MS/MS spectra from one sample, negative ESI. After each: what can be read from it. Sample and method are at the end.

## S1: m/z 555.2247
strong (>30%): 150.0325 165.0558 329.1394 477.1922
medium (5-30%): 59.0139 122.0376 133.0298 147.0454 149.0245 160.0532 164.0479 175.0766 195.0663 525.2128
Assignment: [M-H]- of C30H36O10; a weak lead is COc1cc(CC2COC(c3ccc(OC(CO)C(O)c4ccc(O)c(OC)c4)c(OC)c3)C2CO)ccc1O or something close to it. Confidence 0.50. CE 27.5.
Annotated peaks: 59.0139: C2H3O2- | 133.0298: C8H5O2- | 147.0454: C9H7O2- | 149.0245: C8H5O3- | 150.0325: C8H6O3-• | 160.0532: C10H8O2-• | 165.0558: C9H9O3- | 175.0766: C11H11O2- | 195.0663: C10H11O4- | 329.1394: C19H21O5- | 477.1922: C28H29O7- loss of C2H6O3 | 525.2128: C29H33O9- loss of CH2O
Candidates for C30H36O10 [M-H]-, with the chance of each: COc1cc(CC2COC(c3ccc(OC(CO)C(O)c4ccc(O)c(OC)c4)c(OC)c3)C2CO)ccc1O 0.19 | COc1cc(C(O)C(CO)Oc2ccc(CC3COC(c4ccc(O)c(OC)c4)C3CO)cc2OC)ccc1O 0.03 | other 0.78

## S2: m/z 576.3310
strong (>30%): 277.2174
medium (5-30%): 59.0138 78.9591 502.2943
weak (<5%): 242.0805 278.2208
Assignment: C28H51NO9P-; most likely C26H48NO7P as [M+CH3COO]-. No structure assigned. Likely class: Glycerophospholipids. Confidence 0.85. CE 27.5.
Annotated peaks: 59.0138: C2H3O2- | 78.9591: O3P- | 277.2174: C18H29O2- | 502.2943: C25H45NO7P- loss of C3H6O2

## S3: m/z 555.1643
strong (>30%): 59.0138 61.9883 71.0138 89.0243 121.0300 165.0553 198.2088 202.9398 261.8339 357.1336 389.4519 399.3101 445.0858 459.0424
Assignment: Tentative composition C26H32ClO11-. CE 27.5.

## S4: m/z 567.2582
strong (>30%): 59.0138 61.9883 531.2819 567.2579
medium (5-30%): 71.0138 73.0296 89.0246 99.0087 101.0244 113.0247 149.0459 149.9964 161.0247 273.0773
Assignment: Tentative composition C26H44ClO11-. Confidence 0.86. CE 27.5.
Annotated peaks: 59.0138: C2H3O2- | 71.0138: C3H3O2- | 73.0296: C3H5O2- | 89.0246: C3H5O3- | 99.0087: C4H3O3- | 101.0244: C4H5O3- | 113.0247: C5H5O3- | 149.0459: C5H9O5- | 161.0247: C9H5O3- | 273.0773: C15H13O5- | 531.2819: C26H43O11- loss of HCl | 567.2579: precursor

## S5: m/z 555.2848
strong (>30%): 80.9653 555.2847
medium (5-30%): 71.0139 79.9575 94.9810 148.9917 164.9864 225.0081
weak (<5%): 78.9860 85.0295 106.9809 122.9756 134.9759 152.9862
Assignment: Tentatively the lipid SQMG 16:0 (C25H48O11S, [M-H]-). Confidence 0.62. CE 27.5.
Annotated peaks: 71.0139: C3H3O2- | 78.9860: CH3O2S- | 80.9653: HO3S- | 85.0295: C4H5O2- | 94.9810: CH3O3S- | 106.9809: C2H3O3S- | 122.9756: C2H3O4S- | 134.9759: C3H3O4S- | 148.9917: C4H5O4S- | 152.9862: C3H5O5S- | 164.9864: C4H5O5S- | 225.0081: C6H9O7S- | 555.2847: precursor

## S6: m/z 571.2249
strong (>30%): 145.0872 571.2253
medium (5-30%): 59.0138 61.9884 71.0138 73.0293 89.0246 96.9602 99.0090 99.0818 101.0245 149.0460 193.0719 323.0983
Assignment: Tentative composition C23H39O16-. Confidence 0.61. CE 27.5.
Annotated peaks: 59.0138: C2H3O2- | 71.0138: C3H3O2- | 73.0293: C3H5O2- | 89.0246: C3H5O3- | 99.0090: C4H3O3- | 99.0818: C6H11O- | 101.0245: C4H5O3- | 145.0872: C7H13O3- | 149.0460: C5H9O5- | 193.0719: C7H13O6- | 323.0983: C12H19O10- | 571.2253: precursor

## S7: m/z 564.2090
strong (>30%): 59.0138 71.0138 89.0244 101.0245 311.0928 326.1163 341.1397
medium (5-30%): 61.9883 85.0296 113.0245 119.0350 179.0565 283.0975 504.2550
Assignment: Tentative composition C27H34NO12-. Confidence 0.63. CE 27.5.
Annotated peaks: 59.0138: C2H3O2- | 71.0138: C3H3O2- | 85.0296: C4H5O2- | 89.0244: C3H5O3- | 101.0245: C4H5O3- | 113.0245: C5H5O3- | 119.0350: C4H7O4- | 179.0565: C6H11O6- | 283.0975: C17H15O4- | 311.0928: C18H15O5- | 326.1163: C19H18O5-• | 341.1397: C20H21O5-

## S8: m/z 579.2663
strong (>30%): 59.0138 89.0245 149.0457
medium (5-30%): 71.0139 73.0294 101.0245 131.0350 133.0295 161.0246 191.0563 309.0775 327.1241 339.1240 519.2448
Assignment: C26H43O14-; most likely C24H40O12 as [M+CH3COO]-. No structure assigned. Confidence 0.81. CE 27.5.
Annotated peaks: 59.0138: C2H3O2- | 71.0139: C3H3O2- | 73.0294: C3H5O2- | 89.0245: C3H5O3- | 101.0245: C4H5O3- | 131.0350: C5H7O4- | 133.0295: C8H5O2- | 149.0457: C5H9O5- | 161.0246: C9H5O3- | 191.0563: C7H11O6- | 309.0775: C18H13O5- | 519.2448: C24H39O12- loss of C2H4O2

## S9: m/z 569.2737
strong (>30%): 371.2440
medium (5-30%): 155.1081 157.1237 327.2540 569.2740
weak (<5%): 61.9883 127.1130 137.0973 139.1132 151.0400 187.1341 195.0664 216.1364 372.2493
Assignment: By mass alone: 157.1237 C9H17O2-, 155.1081 C9H15O2-. Formula: undetermined. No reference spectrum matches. CE 27.5.

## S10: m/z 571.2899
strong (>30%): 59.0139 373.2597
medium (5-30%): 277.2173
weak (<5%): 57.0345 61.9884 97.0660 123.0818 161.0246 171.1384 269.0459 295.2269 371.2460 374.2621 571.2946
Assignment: Formula candidates: C32H43O9- (95% of fragment height). If right, neutral C32H44O9, [M-H]-. Under C32H43O9-: assigned ions: 373.2597 C20H37O6-, 277.2173 C18H29O2-, 269.0459 C15H9O5-, 123.0818 C8H11O-, 59.0139 C2H3O2-. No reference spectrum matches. CE 27.5.

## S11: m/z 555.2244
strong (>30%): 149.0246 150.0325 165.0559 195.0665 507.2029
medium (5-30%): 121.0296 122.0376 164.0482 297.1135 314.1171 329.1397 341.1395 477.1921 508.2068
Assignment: [M-H]- of C30H36O10; a weak lead is COc1cc(C(O)C(CO)Oc2ccc(C3Oc4c(OC)cc(CCCO)cc4C3CO)cc2OC)ccc1O or something close to it. Confidence 0.52. CE 27.5.
Annotated peaks: 121.0296: C7H5O2- | 122.0376: C7H6O2-• | 149.0246: C8H5O3- | 150.0325: C8H6O3-• | 164.0482: C9H8O3-• | 165.0559: C9H9O3- | 195.0665: C10H11O4- | 297.1135: C18H17O4- | 329.1397: C19H21O5- | 341.1395: C20H21O5- | 477.1921: C28H29O7- loss of C2H6O3 | 507.2029: C29H31O8- loss of CH4O2
Candidates for C30H36O10 [M-H]-, with the chance of each: COc1cc(C(O)C(CO)Oc2ccc(C3Oc4c(OC)cc(CCCO)cc4C3CO)cc2OC)ccc1O 0.33 | COc1cc(CC2COC(c3ccc(OC(CO)C(O)c4ccc(O)c(OC)c4)c(OC)c3)C2CO)ccc1O 0.09 | COc1cc(C(O)C(CO)Oc2ccc(C3c4cc(O)c(OC)cc4CC(CO)C3CO)cc2OC)ccc1O 0.04 | other 0.54

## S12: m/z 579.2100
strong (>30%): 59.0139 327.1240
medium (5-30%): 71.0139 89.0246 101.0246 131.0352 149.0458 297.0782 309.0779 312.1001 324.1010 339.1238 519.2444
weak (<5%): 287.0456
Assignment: Likely Dehydrodiconiferyl alcohol 4-O-beta-D-glucopyranoside, COc1cc(C2Oc3c(OC)cc(C=CCO)cc3C2CO)ccc1OC1OC(CO)C(O)C(O)C1O or a close isomer (C26H32O11, [M+CH3COO]-). Confidence 0.76. CE 27.5.
Annotated peaks: 59.0139: C2H3O2- | 71.0139: C3H3O2- | 89.0246: C3H5O3- | 101.0246: C4H5O3- | 131.0352: C5H7O4- | 149.0458: C5H9O5- | 297.0782: C17H13O5- | 309.0779: C18H13O5- | 327.1240: C19H19O5- | 339.1238: C20H19O5-
Candidates for C26H32O11 [M+CH3COO]-, with the chance of each: Dehydrodiconiferyl alcohol 4-O-beta-D-glucopyranoside, COc1cc(C2Oc3c(OC)cc(C=CCO)cc3C2CO)ccc1OC1OC(CO)C(O)C(O)C1O 0.34 | COc1cc(C2Oc3c(OC)cc(C=CCO)cc3C2COC2OC(CO)C(O)C(O)C2O)ccc1O 0.10 | COc1cc(C2Oc3c(OC)cc(C=CCOC4OC(CO)C(O)C(O)C4O)cc3C2CO)ccc1O 0.10 | COc1cc(C2Oc3c(OC)cc(C4(O)CC4)cc3C2CO)ccc1OC1OC(CO)C(O)C(O)C1O 0.04 | other 0.42

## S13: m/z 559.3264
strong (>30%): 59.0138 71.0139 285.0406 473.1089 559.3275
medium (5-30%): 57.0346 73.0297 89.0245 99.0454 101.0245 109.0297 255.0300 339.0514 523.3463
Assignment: Tentative composition C32H47O8-. Confidence 0.57. CE 27.5.
Annotated peaks: 57.0346: C3H5O- | 59.0138: C2H3O2- | 71.0139: C3H3O2- | 73.0297: C3H5O2- | 89.0245: C3H5O3- | 99.0454: C5H7O2- | 101.0245: C4H5O3- | 109.0297: C6H5O2- | 285.0406: C15H9O6- | 559.3275: precursor

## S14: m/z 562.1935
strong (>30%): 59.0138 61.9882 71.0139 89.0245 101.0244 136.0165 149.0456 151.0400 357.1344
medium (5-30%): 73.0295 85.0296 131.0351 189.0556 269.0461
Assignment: Tentative composition C27H32NO12-. Confidence 0.79. CE 27.5.
Annotated peaks: 59.0138: C2H3O2- | 71.0139: C3H3O2- | 73.0295: C3H5O2- | 85.0296: C4H5O2- | 89.0245: C3H5O3- | 101.0244: C4H5O3- | 131.0351: C5H7O4- | 136.0165: C7H4O3-• | 149.0456: C5H9O5- | 151.0400: C8H7O3- | 189.0556: C11H9O3- | 269.0461: C15H9O5- | 357.1344: C20H21O6-

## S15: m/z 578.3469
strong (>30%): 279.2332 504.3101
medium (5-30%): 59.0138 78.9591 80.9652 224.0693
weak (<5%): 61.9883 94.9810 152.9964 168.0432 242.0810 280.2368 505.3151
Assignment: Tentatively the lipid LPC 18:2 (C26H50NO7P, [M+CH3COO]-). Confidence 0.50. CE 27.5.
Annotated peaks: 59.0138: C2H3O2- | 78.9591: O3P- | 224.0693: C7H15NO5P- | 279.2332: C18H31O2- | 504.3101: C25H47NO7P- loss of C3H6O2

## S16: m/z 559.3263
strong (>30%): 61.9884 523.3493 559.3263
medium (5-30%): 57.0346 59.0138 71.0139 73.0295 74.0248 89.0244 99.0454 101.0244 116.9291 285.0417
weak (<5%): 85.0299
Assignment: Mass differences fit HCl to 523.3493. By mass alone: 101.0244 C4H5O3-, 99.0454 C5H7O2-, 89.0244 C3H5O3-, 85.0299 C4H5O2-, 74.0248 C2H4NO2-, 73.0295 C3H5O2-, 71.0139 C3H3O2-, 59.0138 C2H3O2-, 57.0346 C3H5O-. Often a marker: 89.0244 (lactate), 74.0248 (glycinate); isomers are possible. Formula: undetermined. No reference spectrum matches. CE 27.5.

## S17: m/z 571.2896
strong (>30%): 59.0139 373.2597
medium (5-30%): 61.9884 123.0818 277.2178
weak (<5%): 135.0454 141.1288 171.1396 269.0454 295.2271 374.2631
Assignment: Formula candidates: C32H43O9- (94% of fragment height). If right, neutral C32H44O9, [M-H]-. Under C32H43O9-: assigned ions: 373.2597 C20H37O6-, 277.2178 C18H29O2-, 269.0454 C15H9O5-, 123.0818 C8H11O-, 59.0139 C2H3O2-. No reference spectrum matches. CE 27.5.

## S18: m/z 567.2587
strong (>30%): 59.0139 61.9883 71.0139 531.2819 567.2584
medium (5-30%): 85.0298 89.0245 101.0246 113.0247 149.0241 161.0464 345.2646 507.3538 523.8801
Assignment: Mass differences fit HCl to 531.2819. By mass alone: 113.0247 C5H5O3-, 101.0246 C4H5O3-, 89.0245 C3H5O3-, 85.0298 C4H5O2-, 71.0139 C3H3O2-, 59.0139 C2H3O2-. Often a marker: 89.0245 (lactate); isomers are possible. Formula: undetermined. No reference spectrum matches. CE 27.5.

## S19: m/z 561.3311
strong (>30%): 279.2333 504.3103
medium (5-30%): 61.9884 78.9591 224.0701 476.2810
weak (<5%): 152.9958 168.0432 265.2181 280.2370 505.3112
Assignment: Tentative composition C27H50N2O8P-. Confidence 0.50. CE 27.5.
Annotated peaks: 78.9591: O3P- | 152.9958: C3H6O5P- | 224.0701: C7H15NO5P- | 279.2333: C18H31O2- | 504.3103: C25H47NO7P- loss of C2H3NO
Candidates for C27H51N2O8P [M-H]-, with the chance of each: CCCCCC=CCC=CCCCCCCCC(=O)OCC(COP(=O)(O)OCCN(C)C)OC(=O)NC (in silico) 0.13 | other 0.87

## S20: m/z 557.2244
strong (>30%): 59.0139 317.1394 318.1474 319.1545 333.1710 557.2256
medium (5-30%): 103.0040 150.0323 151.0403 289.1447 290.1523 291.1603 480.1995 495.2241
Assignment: C26H37O13-; most likely C26H38O13 as [M-H]-. No structure assigned. Confidence 0.87. CE 27.5.
Annotated peaks: 59.0139: C2H3O2- | 103.0040: C3H3O4- | 150.0323: C8H6O3-• | 151.0403: C8H7O3- | 289.1447: C17H21O4- | 290.1523: C17H22O4-• | 291.1603: C17H23O4- | 317.1394: C18H21O5- | 318.1474: C18H22O5-• | 319.1545: C18H23O5- | 333.1710: C19H25O5- | 480.1995: C24H32O10-• | 495.2241: C25H35O10- loss of CH2O3 | 557.2256: precursor

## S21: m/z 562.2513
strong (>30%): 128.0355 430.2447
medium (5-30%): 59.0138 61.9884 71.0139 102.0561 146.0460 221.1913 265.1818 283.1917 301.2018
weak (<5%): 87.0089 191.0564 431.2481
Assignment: Formula candidates: C25H40NO13- (94% of fragment height). Under C25H40NO13-: assigned ions: 430.2447 C21H36NO8-, 301.2018 C16H29O5-, 283.1917 C16H27O4-, 265.1818 C16H25O3-, 221.1913 C15H25O-, 191.0564 C7H11O6-, 146.0460 C5H8NO4-, 128.0355 C5H6NO3-, 102.0561 C4H8NO2-, 87.0089 C3H3O3-, 71.0139 C3H3O2-, 59.0138 C2H3O2-. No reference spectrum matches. CE 27.5.

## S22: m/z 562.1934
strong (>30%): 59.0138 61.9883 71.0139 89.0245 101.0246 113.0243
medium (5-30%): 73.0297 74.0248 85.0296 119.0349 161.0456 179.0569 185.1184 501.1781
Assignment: Formula candidates: C27H32NO12- (97% of fragment height). Under C27H32NO12-: fragments: 501.1781 C26H29O10-, 185.1184 C10H17O3-, 179.0569 C6H11O6-, 161.0456 C6H9O5-, 119.0349 C4H7O4-, 113.0243 C5H5O3-, 101.0246 C4H5O3-, 89.0245 C3H5O3-, 85.0296 C4H5O2-, 74.0248 C2H4NO2-, 73.0297 C3H5O2-, 71.0139 C3H3O2-, 59.0138 C2H3O2-. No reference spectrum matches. CE 27.5.

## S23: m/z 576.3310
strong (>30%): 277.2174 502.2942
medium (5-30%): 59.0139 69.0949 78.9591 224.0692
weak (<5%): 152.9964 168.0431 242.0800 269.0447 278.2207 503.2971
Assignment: C28H51NO9P-; most likely C26H48NO7P as [M+CH3COO]-. No structure assigned. Likely class: Glycerophospholipids. Confidence 0.85. CE 27.5.
Annotated peaks: 59.0139: C2H3O2- | 78.9591: O3P- | 168.0431: C4H11NO4P- | 224.0692: C7H15NO5P- | 277.2174: C18H29O2- | 502.2942: C25H45NO7P- loss of C3H6O2

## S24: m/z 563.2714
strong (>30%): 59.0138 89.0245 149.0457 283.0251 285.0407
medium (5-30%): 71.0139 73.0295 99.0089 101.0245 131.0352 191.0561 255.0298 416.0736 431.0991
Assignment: Tentative composition C26H43O13-. Confidence 0.76. CE 27.5.
Annotated peaks: 59.0138: C2H3O2- | 71.0139: C3H3O2- | 73.0295: C3H5O2- | 89.0245: C3H5O3- | 99.0089: C4H3O3- | 101.0245: C4H5O3- | 131.0352: C5H7O4- | 149.0457: C5H9O5- | 191.0561: C7H11O6- | 285.0407: C15H9O6-

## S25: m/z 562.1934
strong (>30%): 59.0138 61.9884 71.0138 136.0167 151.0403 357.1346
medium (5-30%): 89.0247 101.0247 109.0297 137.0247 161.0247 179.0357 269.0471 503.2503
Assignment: Tentative composition C27H32NO12-. Confidence 0.79. CE 27.5.
Annotated peaks: 59.0138: C2H3O2- | 71.0138: C3H3O2- | 89.0247: C3H5O3- | 101.0247: C4H5O3- | 109.0297: C6H5O2- | 136.0167: C7H4O3-• | 137.0247: C7H5O3- | 151.0403: C8H7O3- | 161.0247: C9H5O3- | 179.0357: C9H7O4- | 269.0471: C15H9O5- | 357.1346: C20H21O6-

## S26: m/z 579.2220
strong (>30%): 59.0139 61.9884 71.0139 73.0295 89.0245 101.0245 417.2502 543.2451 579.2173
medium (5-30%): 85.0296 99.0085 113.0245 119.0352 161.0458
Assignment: Tentative composition C26H40ClO12-. Confidence 0.51. CE 27.5.
Annotated peaks: 59.0139: C2H3O2- | 71.0139: C3H3O2- | 73.0295: C3H5O2- | 85.0296: C4H5O2- | 89.0245: C3H5O3- | 99.0085: C4H3O3- | 101.0245: C4H5O3- | 113.0245: C5H5O3- | 119.0352: C4H7O4- | 161.0458: C6H9O5- | 417.2502: C21H37O8- loss of C5H3ClO4 | 543.2451: C26H39O12- loss of HCl | 579.2173: precursor

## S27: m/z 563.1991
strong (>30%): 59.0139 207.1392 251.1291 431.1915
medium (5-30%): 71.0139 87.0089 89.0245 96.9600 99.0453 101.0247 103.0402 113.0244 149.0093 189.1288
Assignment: Tentative composition C24H35O15-. Confidence 0.76. CE 27.5.
Annotated peaks: 59.0139: C2H3O2- | 71.0139: C3H3O2- | 87.0089: C3H3O3- | 89.0245: C3H5O3- | 99.0453: C5H7O2- | 101.0247: C4H5O3- | 103.0402: C4H7O3- | 113.0244: C5H5O3- | 149.0093: C4H5O6- | 189.1288: C13H17O- | 207.1392: C13H19O2- | 251.1291: C14H19O4- | 431.1915: C20H31O10- loss of C4H4O5

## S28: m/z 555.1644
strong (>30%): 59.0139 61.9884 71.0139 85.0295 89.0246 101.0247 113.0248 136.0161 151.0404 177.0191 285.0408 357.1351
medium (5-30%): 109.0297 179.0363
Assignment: Tentative composition C26H32ClO11-. Confidence 0.81. CE 27.5.
Annotated peaks: 59.0139: C2H3O2- | 71.0139: C3H3O2- | 85.0295: C4H5O2- | 89.0246: C3H5O3- | 101.0247: C4H5O3- | 109.0297: C6H5O2- | 113.0248: C5H5O3- | 136.0161: C7H4O3-• | 151.0404: C8H7O3- | 177.0191: C9H5O4- | 285.0408: C15H9O6- | 357.1351: C20H21O6- loss of C6H11ClO5

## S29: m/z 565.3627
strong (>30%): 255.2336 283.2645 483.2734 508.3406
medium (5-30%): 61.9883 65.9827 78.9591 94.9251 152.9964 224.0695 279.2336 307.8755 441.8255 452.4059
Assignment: Formula candidates: C27H54N2O8P- (63% of fragment height). Under C27H54N2O8P-: main product ions: 508.3406 C25H51NO7P-, 283.2645 C18H35O2-, 279.2336 C18H31O2-, 255.2336 C16H31O2-, 224.0695 C7H15NO5P-, 152.9964 C3H6O5P-, 78.9591 O3P-. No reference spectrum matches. CE 27.5.

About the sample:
Organism listed for the study: Clematis chinensis
Acquired on: Q Exactive
Title: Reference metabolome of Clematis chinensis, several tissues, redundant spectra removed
